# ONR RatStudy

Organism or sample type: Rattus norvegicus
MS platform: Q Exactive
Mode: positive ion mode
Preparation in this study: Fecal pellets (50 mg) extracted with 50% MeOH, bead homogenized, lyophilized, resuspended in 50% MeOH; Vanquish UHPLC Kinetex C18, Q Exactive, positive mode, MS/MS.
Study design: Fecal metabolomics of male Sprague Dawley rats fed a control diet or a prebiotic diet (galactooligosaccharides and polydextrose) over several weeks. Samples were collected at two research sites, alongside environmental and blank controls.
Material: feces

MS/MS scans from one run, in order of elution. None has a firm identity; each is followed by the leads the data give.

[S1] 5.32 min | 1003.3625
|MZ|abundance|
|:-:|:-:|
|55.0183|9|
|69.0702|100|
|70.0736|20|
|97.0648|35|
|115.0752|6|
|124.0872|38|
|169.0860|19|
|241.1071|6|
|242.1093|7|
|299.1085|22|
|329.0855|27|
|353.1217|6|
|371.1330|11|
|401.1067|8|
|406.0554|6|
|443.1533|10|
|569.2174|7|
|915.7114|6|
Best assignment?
Fragments with one fitting formula: 69.0702 C5H9+, 55.0183 C3H3O+.

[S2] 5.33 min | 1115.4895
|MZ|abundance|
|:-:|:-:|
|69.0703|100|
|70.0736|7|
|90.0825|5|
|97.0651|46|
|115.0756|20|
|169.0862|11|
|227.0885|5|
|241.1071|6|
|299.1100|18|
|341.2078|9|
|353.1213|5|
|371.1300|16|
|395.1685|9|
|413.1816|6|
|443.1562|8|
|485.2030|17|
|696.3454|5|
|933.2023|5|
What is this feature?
Fragments with one fitting formula: 97.0651 C6H9O+, 69.0703 C5H9+.

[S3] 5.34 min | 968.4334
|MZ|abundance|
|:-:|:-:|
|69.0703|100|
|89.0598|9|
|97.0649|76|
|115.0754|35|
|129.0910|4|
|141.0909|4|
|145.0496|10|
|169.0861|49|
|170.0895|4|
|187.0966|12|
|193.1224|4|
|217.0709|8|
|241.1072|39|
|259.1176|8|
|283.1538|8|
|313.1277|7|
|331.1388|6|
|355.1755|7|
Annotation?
Fragments with one fitting formula: 89.0598 C4H9O2+, 69.0703 C5H9+.

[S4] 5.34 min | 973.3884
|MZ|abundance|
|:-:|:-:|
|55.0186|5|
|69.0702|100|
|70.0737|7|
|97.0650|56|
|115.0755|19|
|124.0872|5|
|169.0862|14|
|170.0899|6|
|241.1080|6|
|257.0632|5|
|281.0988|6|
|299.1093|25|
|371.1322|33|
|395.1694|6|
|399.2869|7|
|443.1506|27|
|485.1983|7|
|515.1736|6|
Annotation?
Fragments with one fitting formula: 69.0702 C5H9+, 55.0186 C3H3O+.

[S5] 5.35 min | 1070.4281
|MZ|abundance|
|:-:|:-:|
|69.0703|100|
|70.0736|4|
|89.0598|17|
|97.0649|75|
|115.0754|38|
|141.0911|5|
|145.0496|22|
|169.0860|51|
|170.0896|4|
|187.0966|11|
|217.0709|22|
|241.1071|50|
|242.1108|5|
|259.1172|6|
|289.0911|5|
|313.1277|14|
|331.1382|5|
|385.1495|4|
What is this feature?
Fragments with one fitting formula: 89.0598 C4H9O2+, 69.0703 C5H9+. Commonly read as 89.0598 (polyethylene glycol unit), though other structures fit.

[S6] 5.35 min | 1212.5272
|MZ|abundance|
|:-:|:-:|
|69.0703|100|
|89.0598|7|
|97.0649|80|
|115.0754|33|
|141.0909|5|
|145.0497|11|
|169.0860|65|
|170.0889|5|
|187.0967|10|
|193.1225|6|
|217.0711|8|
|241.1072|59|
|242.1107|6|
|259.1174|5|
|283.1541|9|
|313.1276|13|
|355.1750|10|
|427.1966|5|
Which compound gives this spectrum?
Fragments with one fitting formula: 89.0598 C4H9O2+, 69.0703 C5H9+.

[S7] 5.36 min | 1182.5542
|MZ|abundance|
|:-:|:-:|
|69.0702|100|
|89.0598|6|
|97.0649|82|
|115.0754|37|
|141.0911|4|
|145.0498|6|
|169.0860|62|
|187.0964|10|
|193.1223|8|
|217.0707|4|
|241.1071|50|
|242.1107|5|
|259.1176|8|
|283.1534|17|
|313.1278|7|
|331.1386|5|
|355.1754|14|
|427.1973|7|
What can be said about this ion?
Fragments with one fitting formula: 89.0598 C4H9O2+, 69.0702 C5H9+.

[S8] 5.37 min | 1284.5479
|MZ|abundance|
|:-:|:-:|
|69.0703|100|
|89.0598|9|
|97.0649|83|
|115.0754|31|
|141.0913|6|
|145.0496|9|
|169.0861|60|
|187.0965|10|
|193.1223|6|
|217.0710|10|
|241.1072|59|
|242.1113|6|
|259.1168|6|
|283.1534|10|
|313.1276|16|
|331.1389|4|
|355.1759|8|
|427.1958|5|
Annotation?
Fragments with one fitting formula: 89.0598 C4H9O2+, 69.0703 C5H9+.

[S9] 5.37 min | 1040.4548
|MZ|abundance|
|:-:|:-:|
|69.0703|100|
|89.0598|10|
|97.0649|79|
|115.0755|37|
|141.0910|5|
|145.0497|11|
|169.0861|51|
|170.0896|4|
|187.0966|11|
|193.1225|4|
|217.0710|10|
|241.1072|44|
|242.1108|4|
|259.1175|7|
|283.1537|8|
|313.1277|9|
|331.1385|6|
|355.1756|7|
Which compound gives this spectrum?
Fragments with one fitting formula: 89.0598 C4H9O2+, 69.0703 C5H9+.

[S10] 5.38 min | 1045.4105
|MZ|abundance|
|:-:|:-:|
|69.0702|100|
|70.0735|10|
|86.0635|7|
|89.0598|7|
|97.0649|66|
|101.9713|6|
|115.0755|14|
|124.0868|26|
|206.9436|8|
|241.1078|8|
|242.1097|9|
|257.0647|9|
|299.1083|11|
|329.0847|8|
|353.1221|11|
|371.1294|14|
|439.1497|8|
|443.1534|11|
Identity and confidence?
Fragments with one fitting formula: 89.0598 C4H9O2+, 69.0702 C5H9+.

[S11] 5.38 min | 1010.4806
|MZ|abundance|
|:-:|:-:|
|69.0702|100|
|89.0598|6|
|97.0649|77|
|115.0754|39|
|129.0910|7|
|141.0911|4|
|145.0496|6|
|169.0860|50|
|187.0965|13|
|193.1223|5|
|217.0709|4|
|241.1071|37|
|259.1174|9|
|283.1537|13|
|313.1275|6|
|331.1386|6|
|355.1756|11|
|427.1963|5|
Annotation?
Fragments with one fitting formula: 89.0598 C4H9O2+, 69.0702 C5H9+.

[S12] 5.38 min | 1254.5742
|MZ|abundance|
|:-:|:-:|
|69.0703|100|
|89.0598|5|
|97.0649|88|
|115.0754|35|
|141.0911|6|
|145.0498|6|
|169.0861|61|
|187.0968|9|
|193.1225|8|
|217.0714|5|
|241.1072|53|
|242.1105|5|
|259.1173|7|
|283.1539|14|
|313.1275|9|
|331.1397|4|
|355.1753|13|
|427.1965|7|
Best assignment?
Fragments with one fitting formula: 89.0598 C4H9O2+, 69.0703 C5H9+.

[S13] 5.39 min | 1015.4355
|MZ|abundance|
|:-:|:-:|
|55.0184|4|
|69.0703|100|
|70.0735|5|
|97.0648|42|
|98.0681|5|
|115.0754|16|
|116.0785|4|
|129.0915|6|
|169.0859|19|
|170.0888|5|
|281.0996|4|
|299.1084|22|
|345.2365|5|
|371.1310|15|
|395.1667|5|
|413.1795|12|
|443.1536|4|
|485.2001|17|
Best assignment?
Fragments with one fitting formula: 129.0915 C7H13O2+, 69.0703 C5H9+.

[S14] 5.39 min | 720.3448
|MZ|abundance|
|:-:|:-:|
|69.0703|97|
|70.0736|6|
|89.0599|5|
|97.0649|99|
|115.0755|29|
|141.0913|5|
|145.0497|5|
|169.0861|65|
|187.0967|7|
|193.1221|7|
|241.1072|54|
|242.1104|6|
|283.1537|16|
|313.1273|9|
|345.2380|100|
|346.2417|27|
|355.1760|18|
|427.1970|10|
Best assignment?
Fragments with one fitting formula: 89.0599 C4H9O2+, 69.0703 C5H9+.

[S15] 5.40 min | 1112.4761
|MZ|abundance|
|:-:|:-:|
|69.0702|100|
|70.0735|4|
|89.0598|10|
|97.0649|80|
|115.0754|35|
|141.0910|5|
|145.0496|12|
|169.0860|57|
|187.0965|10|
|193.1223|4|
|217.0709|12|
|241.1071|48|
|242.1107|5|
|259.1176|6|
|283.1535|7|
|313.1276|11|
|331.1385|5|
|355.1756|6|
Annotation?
Fragments with one fitting formula: 89.0598 C4H9O2+, 69.0702 C5H9+.

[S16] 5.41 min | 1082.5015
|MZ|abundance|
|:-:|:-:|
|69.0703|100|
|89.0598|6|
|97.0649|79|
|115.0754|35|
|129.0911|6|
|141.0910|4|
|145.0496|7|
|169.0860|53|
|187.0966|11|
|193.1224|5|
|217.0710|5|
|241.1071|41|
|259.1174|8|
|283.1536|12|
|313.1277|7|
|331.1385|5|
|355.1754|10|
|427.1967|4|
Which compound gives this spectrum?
Fragments with one fitting formula: 89.0598 C4H9O2+, 69.0703 C5H9+.

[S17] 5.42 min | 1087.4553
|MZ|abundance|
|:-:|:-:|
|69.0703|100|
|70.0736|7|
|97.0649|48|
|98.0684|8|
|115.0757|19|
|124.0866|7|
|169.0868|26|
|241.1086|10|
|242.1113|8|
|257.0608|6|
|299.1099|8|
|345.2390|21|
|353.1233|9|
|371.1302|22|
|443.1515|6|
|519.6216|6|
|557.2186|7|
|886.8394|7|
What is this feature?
Fragments with one fitting formula: 124.0866 C6H10N3+, 115.0757 C6H11O2+, 69.0703 C5H9+.

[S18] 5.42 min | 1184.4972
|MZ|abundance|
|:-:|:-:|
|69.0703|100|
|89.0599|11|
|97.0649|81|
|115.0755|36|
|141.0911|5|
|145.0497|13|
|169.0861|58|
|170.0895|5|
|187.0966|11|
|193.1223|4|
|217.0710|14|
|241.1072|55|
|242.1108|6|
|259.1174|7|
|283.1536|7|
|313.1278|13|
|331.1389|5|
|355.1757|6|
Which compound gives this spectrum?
Fragments with one fitting formula: 89.0599 C4H9O2+, 69.0703 C5H9+.

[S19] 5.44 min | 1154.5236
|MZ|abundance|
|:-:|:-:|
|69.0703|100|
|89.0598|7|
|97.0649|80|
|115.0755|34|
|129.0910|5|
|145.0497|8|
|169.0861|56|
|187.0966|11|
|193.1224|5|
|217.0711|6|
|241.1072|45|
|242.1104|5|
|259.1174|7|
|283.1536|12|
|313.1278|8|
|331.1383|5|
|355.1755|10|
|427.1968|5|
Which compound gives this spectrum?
Fragments with one fitting formula: 89.0598 C4H9O2+, 69.0703 C5H9+.

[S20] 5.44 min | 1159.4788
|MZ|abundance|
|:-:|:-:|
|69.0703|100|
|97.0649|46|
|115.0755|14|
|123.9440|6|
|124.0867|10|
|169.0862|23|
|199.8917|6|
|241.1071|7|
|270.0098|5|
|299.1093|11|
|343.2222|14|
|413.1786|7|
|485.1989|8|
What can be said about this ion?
Fragments with one fitting formula: 124.0867 C6H10N3+, 69.0703 C5H9+.

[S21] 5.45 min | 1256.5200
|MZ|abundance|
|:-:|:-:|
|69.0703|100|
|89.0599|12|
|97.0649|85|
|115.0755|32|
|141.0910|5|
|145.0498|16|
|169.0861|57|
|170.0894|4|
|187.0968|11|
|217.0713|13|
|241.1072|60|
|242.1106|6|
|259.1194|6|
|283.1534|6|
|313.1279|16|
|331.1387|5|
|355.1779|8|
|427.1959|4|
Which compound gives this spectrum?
Fragments with one fitting formula: 89.0599 C4H9O2+, 69.0703 C5H9+.

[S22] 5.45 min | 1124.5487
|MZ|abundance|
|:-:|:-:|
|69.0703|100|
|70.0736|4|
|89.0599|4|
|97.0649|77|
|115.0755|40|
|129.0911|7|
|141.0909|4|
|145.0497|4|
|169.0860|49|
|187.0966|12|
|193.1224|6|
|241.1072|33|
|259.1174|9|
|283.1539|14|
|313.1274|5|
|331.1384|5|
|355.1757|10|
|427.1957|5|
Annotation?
Best ion formula, uncertain: C52H86NO25+.
Annotated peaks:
  m/z 69.0703 C5H9+
  m/z 89.0599 C4H9O2+
  m/z 97.0649 C6H9O+
  m/z 115.0755 C6H11O2+
  m/z 129.0911 C7H13O2+
  m/z 141.0909 C8H13O2+
  m/z 145.0497 C6H9O4+
  m/z 169.0860 C9H13O3+
  m/z 187.0966 C9H15O4+
  m/z 193.1224 C12H17O2+
  m/z 241.1072 C12H17O5+
  m/z 259.1174 C12H19O6+
  m/z 283.1539 C15H23O5+
  m/z 313.1274 C15H21O7+
  m/z 331.1384 C15H23O8+
  m/z 355.1757 C18H27O7+
  m/z 427.1957 C21H31O9+

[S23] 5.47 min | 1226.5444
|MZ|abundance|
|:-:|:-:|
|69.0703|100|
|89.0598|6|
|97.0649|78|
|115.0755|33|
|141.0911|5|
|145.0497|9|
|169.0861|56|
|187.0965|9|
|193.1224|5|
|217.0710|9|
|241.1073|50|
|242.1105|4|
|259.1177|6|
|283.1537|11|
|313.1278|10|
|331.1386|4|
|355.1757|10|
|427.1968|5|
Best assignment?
Fragments with one fitting formula: 89.0598 C4H9O2+, 69.0703 C5H9+.

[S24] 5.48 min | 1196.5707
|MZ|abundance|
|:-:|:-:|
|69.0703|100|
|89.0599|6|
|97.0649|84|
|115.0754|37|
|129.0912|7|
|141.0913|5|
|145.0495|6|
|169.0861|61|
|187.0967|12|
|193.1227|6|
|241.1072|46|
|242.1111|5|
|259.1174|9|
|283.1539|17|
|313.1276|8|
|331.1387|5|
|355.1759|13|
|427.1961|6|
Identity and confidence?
Fragments with one fitting formula: 89.0599 C4H9O2+, 69.0703 C5H9+.

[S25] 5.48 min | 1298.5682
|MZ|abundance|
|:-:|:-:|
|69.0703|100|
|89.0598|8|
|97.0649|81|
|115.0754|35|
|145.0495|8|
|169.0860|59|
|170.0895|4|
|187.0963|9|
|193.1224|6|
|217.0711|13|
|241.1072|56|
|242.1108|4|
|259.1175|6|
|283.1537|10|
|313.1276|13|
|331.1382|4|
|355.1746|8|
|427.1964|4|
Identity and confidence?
Fragments with one fitting formula: 89.0598 C4H9O2+, 69.0703 C5H9+.
